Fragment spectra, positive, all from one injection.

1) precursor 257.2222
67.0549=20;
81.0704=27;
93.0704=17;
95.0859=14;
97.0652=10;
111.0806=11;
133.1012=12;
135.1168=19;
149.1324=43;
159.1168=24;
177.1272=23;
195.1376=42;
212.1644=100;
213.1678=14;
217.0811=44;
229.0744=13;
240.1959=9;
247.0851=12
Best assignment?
Tentative composition C14H29N2O2+. Another ion of the same compound would help confirm this. Estimated probability 0.81. Retention time: 217 s.
Fragment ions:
- 67.0549: C5H7+
- 81.0704: C6H9+
- 93.0704: C7H9+
- 95.0859: C7H11+
- 97.0652: C6H9O+
- 111.0806: C7H11O+
- 133.1012: C10H13+
- 135.1168: C10H15+
- 149.1324: C11H17+
- 212.1644: C12H22NO2+
- 240.1959: C14H26NO2+

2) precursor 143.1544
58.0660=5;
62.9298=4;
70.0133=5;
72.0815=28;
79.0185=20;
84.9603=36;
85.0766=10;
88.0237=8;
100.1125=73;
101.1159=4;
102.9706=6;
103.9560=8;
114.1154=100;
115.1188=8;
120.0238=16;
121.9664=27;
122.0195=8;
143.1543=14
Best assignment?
C8H19N2+; most likely C8H18N2 as [M+H]+. No structure assigned. Estimated probability 0.74. Retention time: 215 s.
Fragment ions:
- 58.0660: C3H8N+
- 72.0815: C4H10N+
- 85.0766: C4H9N2+
- 100.1125: C6H14N+
- 143.1543: C8H19N2+ precursor

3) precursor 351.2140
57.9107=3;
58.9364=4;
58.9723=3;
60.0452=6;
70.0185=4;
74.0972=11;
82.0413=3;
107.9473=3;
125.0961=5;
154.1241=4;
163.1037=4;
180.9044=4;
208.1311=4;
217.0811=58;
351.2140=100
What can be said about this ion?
Tentative composition C18H32NaO5+. Another ion of the same compound would help confirm this. Retention time: 218 s.

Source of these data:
Species: Homo sapiens
MS platform: Q Exactive
Study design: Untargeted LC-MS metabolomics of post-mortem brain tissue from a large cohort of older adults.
Material: brain tissue
Project: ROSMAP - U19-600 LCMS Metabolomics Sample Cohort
